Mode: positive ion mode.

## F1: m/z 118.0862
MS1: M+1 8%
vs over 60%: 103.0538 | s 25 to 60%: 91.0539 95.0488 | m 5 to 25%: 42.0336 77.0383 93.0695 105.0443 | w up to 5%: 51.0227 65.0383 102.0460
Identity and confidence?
Composition C5H12NO2+; not identified further. Some main peaks are unassigned, so the spectrum may be mixed. Retention 388 s. CE 35.

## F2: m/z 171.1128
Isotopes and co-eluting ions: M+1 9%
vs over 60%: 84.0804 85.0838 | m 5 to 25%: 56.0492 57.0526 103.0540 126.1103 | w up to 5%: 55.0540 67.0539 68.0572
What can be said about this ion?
Composition C8H15N2O2+; not identified further. Some main peaks are unassigned, so the spectrum may be mixed. Retention 389 s. CE 35.

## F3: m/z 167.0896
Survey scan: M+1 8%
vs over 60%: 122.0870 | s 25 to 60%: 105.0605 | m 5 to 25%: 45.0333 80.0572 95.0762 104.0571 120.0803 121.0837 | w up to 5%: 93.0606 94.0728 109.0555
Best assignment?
Composition C9H12NO2+; not identified further. What was isolated is the M+1 isotope of that ion. Retention 389 s. CE 35.

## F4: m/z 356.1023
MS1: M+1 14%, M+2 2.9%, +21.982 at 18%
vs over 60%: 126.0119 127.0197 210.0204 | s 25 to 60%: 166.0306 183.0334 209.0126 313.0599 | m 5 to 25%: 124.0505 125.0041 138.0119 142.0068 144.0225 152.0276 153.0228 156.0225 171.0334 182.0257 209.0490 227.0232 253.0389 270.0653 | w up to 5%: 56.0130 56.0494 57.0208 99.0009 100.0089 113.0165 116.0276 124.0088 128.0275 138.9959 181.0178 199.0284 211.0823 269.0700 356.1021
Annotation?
Tentatively CC1NC(=O)C1NC(=O)C(=NOC(C)(C)C(=O)O)c1csc(N)n1 (C13H17N5O5S, [M+H]+). Estimated probability 0.68. Retention 389 s. CE 35.
Peaks: 116.0276 C3H6N3S+; 124.0505 C5H6N3O+; 126.0119 C4H4N3S+; 127.0197 C4H5N3S+•; 138.0119 C5H4N3S+; 138.9959 C5H3N2OS+; 142.0068 C4H4N3OS+; 144.0225 C4H6N3OS+; 152.0276 C6H6N3S+; 153.0228 C5H5N4S+; 156.0225 C5H6N3OS+; 171.0334 C5H7N4OS+; 182.0257 C8H8NO2S+; 183.0334 C6H7N4OS+; 199.0284 C6H7N4O2S+; 209.0126 C7H5N4O2S+; 209.0490 C8H9N4OS+; 210.0204 C9H8NO3S+; 211.0823 C8H11N4O3+; 227.0232 C7H7N4O3S+; 253.0389 C9H9N4O3S+; 270.0653 C9H12N5O3S+; 313.0599 C11H13N4O5S+; 356.1021 C13H18N5O5S+ precursor
Ranked candidates for C13H17N5O5S [M+H]+: CC1NC(=O)C1NC(=O)C(=NOC(C)(C)C(=O)O)c1csc(N)n1 68%; other 32%

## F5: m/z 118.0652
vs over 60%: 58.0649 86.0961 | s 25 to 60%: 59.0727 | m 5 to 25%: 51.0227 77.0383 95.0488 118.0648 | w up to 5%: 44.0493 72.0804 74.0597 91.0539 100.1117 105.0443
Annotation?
Fragments with one fitting formula: 77.0383 C6H5+, 51.0227 C4H3+. The spectrum may be mixed. Retention 390 s. CE 35.

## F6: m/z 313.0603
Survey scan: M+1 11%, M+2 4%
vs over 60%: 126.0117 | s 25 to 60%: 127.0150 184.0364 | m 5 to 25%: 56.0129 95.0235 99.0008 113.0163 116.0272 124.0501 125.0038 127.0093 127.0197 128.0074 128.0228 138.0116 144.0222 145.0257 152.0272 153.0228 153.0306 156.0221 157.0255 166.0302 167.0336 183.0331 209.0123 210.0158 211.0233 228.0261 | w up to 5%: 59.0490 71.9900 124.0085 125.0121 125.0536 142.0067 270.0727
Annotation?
Fragments with one fitting formula: 124.0501 C5H6N3O+, 95.0235 C4H3N2O+, 56.0129 C2H2NO+. Retention 390 s. CE 35.

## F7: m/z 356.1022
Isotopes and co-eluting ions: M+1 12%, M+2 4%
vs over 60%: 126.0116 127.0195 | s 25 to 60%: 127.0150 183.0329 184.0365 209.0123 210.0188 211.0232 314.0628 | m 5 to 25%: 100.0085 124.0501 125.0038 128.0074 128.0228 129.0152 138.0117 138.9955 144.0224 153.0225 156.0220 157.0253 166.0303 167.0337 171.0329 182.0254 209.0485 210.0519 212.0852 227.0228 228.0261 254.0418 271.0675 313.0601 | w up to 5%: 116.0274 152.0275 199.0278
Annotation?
Tentatively CC1NC(=O)C1NC(=O)C(=NOC(C)(C)C(=O)O)c1csc(N)n1 (C13H17N5O5S, [M+H]+). Estimated probability 0.50. Retention 390 s. CE 35.
Peaks: 116.0274 C3H6N3S+; 124.0501 C5H6N3O+; 125.0038 C4H3N3S+•; 126.0116 C4H4N3S+; 127.0195 C4H5N3S+•; 138.0117 C5H4N3S+; 138.9955 C5H3N2OS+; 144.0224 C4H6N3OS+; 152.0275 C6H6N3S+; 153.0225 C5H5N4S+; 156.0220 C5H6N3OS+; 166.0303 C6H6N4S+•; 171.0329 C5H7N4OS+; 183.0329 C6H7N4OS+; 199.0278 C6H7N4O2S+; 209.0123 C7H5N4O2S+; 209.0485 C8H9N4OS+; 212.0852 C9H14N3OS+; 227.0228 C7H7N4O3S+
Ranked candidates for C13H17N5O5S [M+H]+: CC1NC(=O)C1NC(=O)C(=NOC(C)(C)C(=O)O)c1csc(N)n1 50%; CC1C(NC(=O)C(=N)c2csc(N)n2)C(=O)N1OC(=O)C(C)(C)O 10%; other 40%

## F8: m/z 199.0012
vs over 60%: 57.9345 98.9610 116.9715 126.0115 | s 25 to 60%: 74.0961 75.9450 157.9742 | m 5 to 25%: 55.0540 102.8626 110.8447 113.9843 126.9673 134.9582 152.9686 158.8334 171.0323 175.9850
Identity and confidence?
Likely inorganic or metal-containing ion. Estimated probability 0.80. Retention 391 s. CE 35.

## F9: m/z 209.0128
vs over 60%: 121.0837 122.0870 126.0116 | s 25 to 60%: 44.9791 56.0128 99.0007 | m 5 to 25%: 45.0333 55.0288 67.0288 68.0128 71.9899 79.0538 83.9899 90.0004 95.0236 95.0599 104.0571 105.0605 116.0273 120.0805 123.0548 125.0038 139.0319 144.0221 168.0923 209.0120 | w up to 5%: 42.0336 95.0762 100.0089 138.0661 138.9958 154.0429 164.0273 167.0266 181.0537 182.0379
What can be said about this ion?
Best ion formula, uncertain: C7H5N4O2S+. Another ion of the same compound would help confirm this. Retention 391 s. CE 35.

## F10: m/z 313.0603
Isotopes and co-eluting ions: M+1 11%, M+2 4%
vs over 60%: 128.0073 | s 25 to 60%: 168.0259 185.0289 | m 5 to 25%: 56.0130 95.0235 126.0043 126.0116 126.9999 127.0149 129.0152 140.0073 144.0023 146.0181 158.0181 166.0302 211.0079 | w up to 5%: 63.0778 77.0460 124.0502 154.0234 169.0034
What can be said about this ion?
Fragments with one fitting formula: 95.0235 C4H3N2O+, 56.0130 C2H2NO+. Retention 391 s. CE 35.

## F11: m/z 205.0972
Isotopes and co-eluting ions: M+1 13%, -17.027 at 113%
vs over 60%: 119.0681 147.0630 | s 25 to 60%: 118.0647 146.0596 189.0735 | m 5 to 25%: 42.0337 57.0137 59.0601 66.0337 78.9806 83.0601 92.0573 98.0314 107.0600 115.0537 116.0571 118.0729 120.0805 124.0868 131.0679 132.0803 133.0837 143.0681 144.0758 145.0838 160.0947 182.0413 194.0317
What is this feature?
Composition C11H13N2O2+; not identified further. Some main peaks are unassigned, so the spectrum may be mixed. Retention 391 s. CE 35.

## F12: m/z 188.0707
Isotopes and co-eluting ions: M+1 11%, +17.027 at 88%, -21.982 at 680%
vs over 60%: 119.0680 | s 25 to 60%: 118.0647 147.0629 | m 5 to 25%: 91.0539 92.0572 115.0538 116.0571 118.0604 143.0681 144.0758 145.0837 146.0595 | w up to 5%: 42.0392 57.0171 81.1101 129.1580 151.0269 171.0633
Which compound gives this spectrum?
Composition C11H10NO2+; not identified further. Some main peaks are unassigned, so the spectrum may be mixed. Retention 392 s. CE 35.

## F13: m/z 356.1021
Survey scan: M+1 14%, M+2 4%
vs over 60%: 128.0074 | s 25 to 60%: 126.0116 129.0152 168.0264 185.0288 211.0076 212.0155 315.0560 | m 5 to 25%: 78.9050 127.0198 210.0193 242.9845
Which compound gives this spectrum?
Ion C13H18N5O5S+, likely [M+H]+ of C13H17N5O5S; structure open. This scan alone may not settle the call. Estimated probability 0.70. Retention 392 s. CE 35.
Peaks: 126.0116 C4H4N3S+; 127.0198 C4H5N3S+•; 168.0264 C5H4N4O3+•; 185.0288 C11H7NS+•; 210.0193 C7H6N4O2S+•
Ranked candidates for C13H17N5O5S [M+H]+: CC1NC(=O)C1NC(=O)C(=NOC(C)(C)C(=O)O)c1csc(N)n1 32%; CC1C(NC(=O)C(=N)c2csc(N)n2)C(=O)N1OC(=O)C(C)(C)O 6%; other 62%

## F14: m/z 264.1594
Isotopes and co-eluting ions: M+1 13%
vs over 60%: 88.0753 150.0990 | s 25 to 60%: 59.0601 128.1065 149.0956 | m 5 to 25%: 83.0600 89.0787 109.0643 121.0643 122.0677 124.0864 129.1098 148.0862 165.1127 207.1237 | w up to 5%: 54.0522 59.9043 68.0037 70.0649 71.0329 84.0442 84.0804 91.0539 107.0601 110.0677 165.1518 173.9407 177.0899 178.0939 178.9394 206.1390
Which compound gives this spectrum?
Ion C15H22NO3+, likely [M+H]+ of C15H21NO3; structure open. Some main peaks are unassigned, so the spectrum may be mixed. Retention 393 s. CE 35.

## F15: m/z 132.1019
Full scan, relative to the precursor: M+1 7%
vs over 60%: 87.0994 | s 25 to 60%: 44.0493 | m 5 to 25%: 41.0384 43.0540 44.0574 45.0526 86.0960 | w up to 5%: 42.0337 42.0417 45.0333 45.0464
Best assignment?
Composition C6H14NO2+; not identified further. Some main peaks are unassigned, so the spectrum may be mixed. Retention 394 s. CE 35.

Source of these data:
Species: Homo sapiens
Mass spectrometer: Thermo Orbitrap Fusion Lumos Tribrid
Treatment: CD19 CAR T cell therapy
Time: day 28 after CAR T infusion
Method: HILIC positive
Clinical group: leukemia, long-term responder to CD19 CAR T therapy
Material: bone marrow serum
Sample metadata: outcome: Long-term responders
Dataset: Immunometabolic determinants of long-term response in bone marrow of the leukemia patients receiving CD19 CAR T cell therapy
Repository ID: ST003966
